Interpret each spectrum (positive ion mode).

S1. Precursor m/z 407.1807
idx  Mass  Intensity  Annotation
1  136.0323  5
2  200.1977  6
3  230.1159  7  C14H16NO2+
4  258.1110  9  C15H16NO3+
5  303.1313  5  C16H19N2O4+
6  313.1135  6
7  331.1273  9  C17H19N2O5+ (loss of C3H8O2)
8  353.1490  22  C20H21N2O4+ (loss of 3 H2O)
9  371.1585  100  C20H23N2O5+ (loss of 2 H2O)
10  389.1691  49  C20H25N2O6+ (loss of H2O)
Ion C20H27N2O7+, likely [M+H]+ of C20H26N2O7; structure open. Estimated probability 0.77. Observed at 25.2 min.

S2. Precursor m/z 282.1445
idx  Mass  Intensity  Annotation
1  58.9980  3
2  61.0826  4
3  65.0070  3
4  91.8833  4
5  107.8626  4
6  148.1120  4
7  151.0498  15  C7H7N2O2+
8  163.0493  55  C8H7N2O2+
9  219.1119  100  C12H15N2O2+ (loss of CH5NO2)
Ion C13H20N3O4+, likely [M+H]+ of C13H19N3O4; structure open. Estimated probability 0.77. Observed at 26.9 min.

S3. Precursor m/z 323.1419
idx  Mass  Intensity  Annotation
1  69.0342  17  C4H5O+
2  86.0604  100  C4H8NO+
3  118.0321  6  C4H8NOS+
4  134.0267  17  C4H8NO2S+
5  152.0524  9  C8H10NS+
6  189.1140  6
7  190.1220  15  C12H16NO+
8  199.0747  16  C13H11O2+
9  227.0698  15
10  245.0803  7
Ion C16H23N2O3S+, likely [M+H]+ of C16H22N2O3S; structure open. Estimated probability 0.84. Observed at 28.1 min.

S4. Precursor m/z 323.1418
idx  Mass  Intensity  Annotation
1  69.0341  30  C4H5O+
2  86.0604  100  C4H8NO+
3  118.0320  10  C4H8NOS+
4  152.0523  13  C8H10NS+
5  170.0629  11  C8H12NOS+
6  185.0591  6  C12H9O2+
7  199.0747  35  C13H11O2+
8  227.0692  36
9  238.0885  10  C12H16NO2S+ (loss of C4H7NO)
10  245.0804  12
Ion C16H23N2O3S+, likely [M+H]+ of C16H22N2O3S; structure open. Estimated probability 0.87. Observed at 27.7 min.

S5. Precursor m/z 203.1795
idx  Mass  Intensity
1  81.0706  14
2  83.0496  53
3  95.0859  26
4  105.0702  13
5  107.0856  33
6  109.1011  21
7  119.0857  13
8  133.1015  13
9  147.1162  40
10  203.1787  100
Mass differences fit C4H8 to 147.1162. By mass alone: 147.1162 C11H15+, 133.1015 C10H13+, 119.0857 C9H11+, 109.1011 C8H13+, 107.0856 C8H11+, 105.0702 C8H9+, 95.0859 C7H11+, 81.0706 C6H9+. Observed at 24.8 min.

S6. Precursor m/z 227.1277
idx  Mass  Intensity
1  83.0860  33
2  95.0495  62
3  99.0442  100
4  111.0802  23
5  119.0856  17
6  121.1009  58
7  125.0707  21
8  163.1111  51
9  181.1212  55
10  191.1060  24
Mass differences fit 2 H2O to 191.1060, CH2O2 to 181.1212, CH2O2 + H2O to 163.1111. By mass alone: 121.1009 C9H13+, 119.0856 C9H11+, 99.0442 C5H7O2+, 95.0495 C6H7O+, 83.0860 C6H11+. Observed at 24.1 min.

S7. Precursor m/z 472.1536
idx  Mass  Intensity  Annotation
1  150.0369  5  C8H8NS+
2  162.0214  4  C5H8NO3S+
3  176.0524  5  C10H10NS+
4  178.0314  88  C9H8NOS+
5  218.0625  3
6  220.0778  4  C12H14NOS+
7  263.0857  3
8  281.0942  100
9  325.0823  17
10  472.1509  9  C23H26N3O6S+ precursor
Ion formula probably C23H26N3O6S+. Estimated probability 0.65. Observed at 23.6 min.

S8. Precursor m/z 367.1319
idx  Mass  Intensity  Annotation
1  84.0448  33  C4H6NO+
2  88.0396  25  C3H6NO2+
3  130.0496  100  C5H8NO3+
4  134.0599  16  C8H8NO+
5  168.0471  32  C8H10NOS+
6  204.1014  40  C12H14NO2+
7  220.0785  20  C12H14NOS+
8  222.0573  18  C11H12NO2S+
9  238.0886  83  C12H16NO2S+
10  239.0839  30  C11H15N2O2S+
Ion formula probably C17H23N2O5S+. Estimated probability 0.69. Observed at 28.3 min.

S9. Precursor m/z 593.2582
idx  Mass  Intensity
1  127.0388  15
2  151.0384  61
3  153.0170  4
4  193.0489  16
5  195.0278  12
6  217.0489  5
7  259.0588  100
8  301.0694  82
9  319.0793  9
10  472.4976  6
Candidate ion formulas, none certain: C30H41O12+ (score 0.32, explains 84%); C23H46O15P+ (score 0.12, explains 87%). Observed at 22.9 min.

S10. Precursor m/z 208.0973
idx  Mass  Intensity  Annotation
1  120.0806  100  C8H10N+ (loss of C3H4O3)
2  134.0593  3
3  135.0675  5
4  136.0751  13  C8H10NO+ (loss of C3H4O2)
5  138.0906  6  C8H12NO+ (loss of C3H2O2)
6  148.0750  4
7  162.0905  18  C10H12NO+ (loss of CH2O2)
8  166.0856  30  C9H12NO2+ (loss of C2H2O)
9  190.1223  14
10  208.0963  4  C11H14NO3+ precursor
Likely N-acetylphenylalanine, CC(=O)NC(Cc1ccccc1)C(=O)O or a close isomer (C11H13NO3, [M+H]+). Estimated probability 0.74. Observed at 25.3 min.
Ranked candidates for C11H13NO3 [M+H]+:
- N-acetylphenylalanine, CC(=O)NC(Cc1ccccc1)C(=O)O 0.45
- something else 0.55

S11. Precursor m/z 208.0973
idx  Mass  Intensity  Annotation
1  120.0806  100  C8H10N+ (loss of C3H4O3)
2  135.0674  3
3  136.0753  16  C8H10NO+ (loss of C3H4O2)
4  138.0911  6  C8H12NO+ (loss of C3H2O2)
5  148.0756  9  C9H10NO+ (loss of C2H4O2)
6  162.0908  18  C10H12NO+ (loss of CH2O2)
7  164.1065  3
8  166.0858  31  C9H12NO2+ (loss of C2H2O)
9  190.1223  16
10  208.0958  4  C11H14NO3+ precursor
Likely N-acetylphenylalanine, CC(=O)NC(Cc1ccccc1)C(=O)O or a close isomer (C11H13NO3, [M+H]+). Estimated probability 0.74. Observed at 23.9 min.
Ranked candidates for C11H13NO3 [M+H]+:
- N-acetylphenylalanine, CC(=O)NC(Cc1ccccc1)C(=O)O 0.45
- something else 0.55

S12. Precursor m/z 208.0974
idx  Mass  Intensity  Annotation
1  91.8839  3
2  120.0807  100  C8H10N+ (loss of C3H4O3)
3  135.0675  6
4  136.0754  18  C8H10NO+ (loss of C3H4O2)
5  138.0908  5  C8H12NO+ (loss of C3H2O2)
6  148.0752  7  C9H10NO+ (loss of C2H4O2)
7  162.0910  19  C10H12NO+ (loss of CH2O2)
8  164.1064  3
9  166.0857  32  C9H12NO2+ (loss of C2H2O)
10  190.1219  20
Likely N-acetylphenylalanine, CC(=O)NC(Cc1ccccc1)C(=O)O or a close isomer (C11H13NO3, [M+H]+). Estimated probability 0.73. Observed at 24.6 min.
Ranked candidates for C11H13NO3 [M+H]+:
- N-acetylphenylalanine, CC(=O)NC(Cc1ccccc1)C(=O)O 0.45
- something else 0.55

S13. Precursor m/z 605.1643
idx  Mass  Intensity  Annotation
1  173.0593  7  C11H9O2+
2  201.0539  100  C12H9O3+
3  215.0695  7  C13H11O3+
4  227.0328  7  C13H7O4+
5  243.0643  43  C14H11O4+
6  261.0749  14  C14H13O5+
7  267.0638  6  C16H11O4+
8  285.0747  76  C16H13O5+
9  303.0851  7  C16H15O6+
10  472.4751  4
Ion formula probably C32H29O12+. Estimated probability 0.80. Observed at 28.0 min.

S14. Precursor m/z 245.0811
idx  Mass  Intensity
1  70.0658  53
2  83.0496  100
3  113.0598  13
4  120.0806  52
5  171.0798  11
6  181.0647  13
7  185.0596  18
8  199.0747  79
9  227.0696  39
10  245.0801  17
Mass differences fit H2O to 227.0696, CH2O2 to 199.0747, C2H4O2 to 185.0596, CH2O2 + H2O to 181.0647. By mass alone: 113.0598 C6H9O2+, 83.0496 C5H7O+, 70.0658 C4H8N+. Possible markers: 70.0658 (proline immonium). Observed at 27.8 min.

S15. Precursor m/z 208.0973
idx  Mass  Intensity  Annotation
1  120.0807  100  C8H10N+ (loss of C3H4O3)
2  134.0600  3
3  135.0675  5
4  136.0751  21  C8H10NO+ (loss of C3H4O2)
5  138.0907  8  C8H12NO+ (loss of C3H2O2)
6  148.0750  6  C9H10NO+ (loss of C2H4O2)
7  162.0908  15  C10H12NO+ (loss of CH2O2)
8  164.1058  4
9  166.0857  28  C9H12NO2+ (loss of C2H2O)
10  190.1216  23
Likely N-acetylphenylalanine, CC(=O)NC(Cc1ccccc1)C(=O)O or a close isomer (C11H13NO3, [M+H]+). Estimated probability 0.74. Observed at 22.8 min.
Ranked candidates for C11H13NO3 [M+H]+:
- N-acetylphenylalanine, CC(=O)NC(Cc1ccccc1)C(=O)O 0.45
- something else 0.55

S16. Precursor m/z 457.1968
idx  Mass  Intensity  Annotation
1  69.0341  100  C4H5O+
2  174.9028  8
3  218.0801  57  C12H12NO3+
4  227.7502  8
5  335.1399  31  C20H19N2O3+
6  353.1492  55  C20H21N2O4+
7  403.1634  11  C24H23N2O4+ (loss of 3 H2O)
8  421.1740  25  C24H25N2O5+ (loss of 2 H2O)
9  439.1837  17  C24H27N2O6+ (loss of H2O)
10  457.1963  20  C24H29N2O7+ precursor
Ion formula probably C24H29N2O7+. Estimated probability 0.76. Observed at 24.5 min.

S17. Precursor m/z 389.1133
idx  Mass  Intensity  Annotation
1  152.0312  9  C5H7NNaO3+
2  168.0472  13  C8H10NOS+
3  184.0029  13
4  236.0730  11  C12H14NO2S+
5  260.0701  62  C12H15NNaO2S+
6  262.0494  9  C11H13NNaO3S+
7  301.0980  29
8  321.0870  11  C13H18N2NaO4S+ (loss of C4H4O)
9  347.1021  14  C15H20N2NaO4S+ (loss of C2H2O)
10  389.1122  100  C17H22N2NaO5S+ precursor
Ion formula probably C17H22N2NaO5S+. Estimated probability 0.53. Observed at 27.6 min.

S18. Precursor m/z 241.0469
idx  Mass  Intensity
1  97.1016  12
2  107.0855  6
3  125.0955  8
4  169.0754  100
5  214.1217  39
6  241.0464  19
Not annotated. Observed at 23.7 min.

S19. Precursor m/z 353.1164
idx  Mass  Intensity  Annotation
1  69.0341  100  C4H5O+
2  150.0369  22  C8H8NS+
3  152.0523  48  C8H10NS+
4  168.0472  63  C8H10NOS+
5  194.0627  26  C10H12NOS+
6  221.0744  12  C11H13N2OS+
7  222.0573  40  C11H12NO2S+
8  238.0885  12  C12H16NO2S+
9  239.0837  43  C11H15N2O2S+
10  267.0788  18  C12H15N2O3S+ (loss of C4H6O2)
Ion C16H21N2O5S+, likely [M+H]+ of C16H20N2O5S; structure open. Estimated probability 0.77. Observed at 26.6 min.

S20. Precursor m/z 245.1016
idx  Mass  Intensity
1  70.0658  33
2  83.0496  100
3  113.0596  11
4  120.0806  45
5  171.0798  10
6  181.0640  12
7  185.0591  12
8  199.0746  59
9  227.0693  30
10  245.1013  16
Candidate ion formulas, none certain: C12H13N4O2+ (score 0.13, explains 86%). Mass differences fit C5H8O4 to 113.0596, C6H10O5 to 83.0496. By mass alone: 120.0806 C8H10N+, 83.0496 C5H7O+, 70.0658 C4H8N+. Possible markers: 120.0806 (phenylalanine immonium), 70.0658 (proline immonium). Observed at 28.0 min.

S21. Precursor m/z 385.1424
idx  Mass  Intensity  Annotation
1  84.0448  19  C4H6NO+
2  88.0397  17  C3H6NO2+
3  130.0495  100  C5H8NO3+
4  134.0594  16  C8H8NO+
5  168.0468  7  C8H10NOS+
6  204.1013  30  C12H14NO2+
7  205.1096  4
8  220.0783  12  C12H14NOS+
9  238.0886  84  C12H16NO2S+
10  297.0887  7  C13H17N2O4S+ (loss of C4H8O2)
Ion C17H25N2O6S+, likely [M+H]+ of C17H24N2O6S; structure open. Estimated probability 0.84. Observed at 28.3 min.

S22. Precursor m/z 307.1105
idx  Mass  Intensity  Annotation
1  69.0340  8  C4H5O+
2  150.0368  11  C8H8NS+
3  152.0528  4  C8H10NS+
4  188.0377  4
5  190.0690  3
6  203.0393  14  C11H9NOS+•
7  218.0626  100  C12H12NOS+ (loss of C3H7NO2)
8  220.0797  2
Ion formula probably C15H19N2O3S+. Estimated probability 0.68. Observed at 25.4 min.

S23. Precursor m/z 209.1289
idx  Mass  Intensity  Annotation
1  120.0803  6  C8H10N+ (loss of C3H7NO2)
2  121.0840  13
3  125.0706  29  C6H9N2O+ (loss of C5H8O)
4  153.0650  8  C7H9N2O2+ (loss of C4H8)
5  153.1381  3  C9H17N2+ (loss of C2O2)
6  163.0948  3
7  163.1230  4  C10H15N2+ (loss of CH2O2)
8  167.0895  4
9  181.1325  5  C10H17N2O+ (loss of CO)
10  209.1274  100  C11H17N2O2+ precursor
Ion formula probably C11H17N2O2+. Estimated probability 0.63. Observed at 24.7 min.

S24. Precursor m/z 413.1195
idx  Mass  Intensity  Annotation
1  118.0649  16  C8H8N+
2  146.0592  28  C9H8NO+
3  160.0753  11  C10H10NO+
4  182.0627  100  C9H12NOS+
5  187.0984  17  C12H13NO+•
6  208.0411  14  C10H10NO2S+
7  220.0780  10  C12H14NOS+
8  250.0885  15  C13H16NO2S+
9  282.0592  20
10  284.0761  10  C13H18NO2S2+
Ion formula probably C18H25N2O5S2+. Estimated probability 0.65. Observed at 27.0 min.

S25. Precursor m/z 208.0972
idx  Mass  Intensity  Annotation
1  120.0806  100  C8H10N+ (loss of C3H4O3)
2  134.0601  3
3  135.0672  3
4  136.0751  15  C8H10NO+ (loss of C3H4O2)
5  138.0913  4
6  148.0751  6  C9H10NO+ (loss of C2H4O2)
7  162.0907  17  C10H12NO+ (loss of CH2O2)
8  166.0857  30  C9H12NO2+ (loss of C2H2O)
9  190.1213  12
10  208.0963  4  C11H14NO3+ precursor
Likely N-acetylphenylalanine, CC(=O)NC(Cc1ccccc1)C(=O)O or a close isomer (C11H13NO3, [M+H]+). Class: Carboxylic acids and derivatives. Estimated probability 0.74. Observed at 26.4 min.
Ranked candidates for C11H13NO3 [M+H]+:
- N-acetylphenylalanine, CC(=O)NC(Cc1ccccc1)C(=O)O 0.45
- something else 0.55

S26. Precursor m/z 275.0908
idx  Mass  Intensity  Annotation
1  82.0656  12
2  85.0289  19  C4H5O2+
3  189.0536  15  C11H9O3+ (loss of C4H6O2)
4  191.0693  63  C11H11O3+ (loss of C4H4O2)
5  206.8911  5
6  217.0485  100  C12H9O4+ (loss of C3H6O)
7  221.1529  5
8  229.1326  16
9  233.0798  15  C13H13O4+ (loss of C2H2O)
10  275.0904  57  C15H15O5+ precursor
Ion C15H15O5+, likely [M+H]+ of C15H14O5; structure open. Estimated probability 0.85. Observed at 23.0 min.
Ranked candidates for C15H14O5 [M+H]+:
- CC(=O)CC(=O)c1c(C)cc2cc(O)cc(O)c2c1O 0.17
- 3,6,9-trihydroxy-3,7-dimethyl-2H-benzo[f]chromen-1-one, Cc1cc(O)cc2c3c(cc(O)c12)OC(C)(O)CC3=O 0.05
- something else 0.78

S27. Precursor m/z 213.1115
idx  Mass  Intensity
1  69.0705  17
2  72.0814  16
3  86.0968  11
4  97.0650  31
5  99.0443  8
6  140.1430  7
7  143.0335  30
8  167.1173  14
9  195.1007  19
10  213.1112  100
Mass differences fit H2O to 195.1007. By mass alone: 99.0443 C5H7O2+, 97.0650 C6H9O+, 72.0814 C4H10N+, 69.0705 C5H9+. Observed at 23.4 min.

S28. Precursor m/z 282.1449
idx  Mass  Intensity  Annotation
1  130.8280  3
2  151.0491  7  C7H7N2O2+
3  163.0495  72  C8H7N2O2+
4  177.0654  10  C9H9N2O2+
5  181.0605  8  C8H9N2O3+
6  219.1119  100  C12H15N2O2+ (loss of CH5NO2)
7  236.0701  6
Ion C13H20N3O4+, likely [M+H]+ of C13H19N3O4; structure open. Estimated probability 0.78. Observed at 28.4 min.

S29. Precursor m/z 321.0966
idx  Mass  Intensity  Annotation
1  86.0606  3
2  128.1068  19
3  173.0593  4  C11H9O2+
4  197.0586  4  C13H9O2+
5  201.0537  11  C12H9O3+
6  208.0959  3
7  215.0695  63  C13H11O3+
8  225.0556  2
9  243.0643  100  C14H11O4+ (loss of C2H6O3)
10  261.0752  18  C14H13O5+ (loss of C2H4O2)
Ion C16H17O7+, likely [M+H]+ of C16H16O7; structure open. Estimated probability 0.88. Observed at 23.4 min.

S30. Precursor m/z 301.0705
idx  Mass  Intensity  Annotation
1  91.8782  2
2  191.0694  10
3  217.0490  18  C12H9O4+ (loss of C4H4O2)
4  230.0561  2
5  255.1122  4
6  259.0592  100  C14H11O5+ (loss of C2H2O)
7  283.1058  2
8  301.0678  14  C16H13O6+ precursor
Composition C16H13O6+; not identified further. A better scan would help confirm this. Estimated probability 0.97. Observed at 25.4 min.

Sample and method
Sample origin: Streptomyces coelicolor
MS platform: Diones UltiMate 3000
Preparation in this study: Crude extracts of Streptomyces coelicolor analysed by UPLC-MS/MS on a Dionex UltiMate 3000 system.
Project: Streptomyces data August 2019
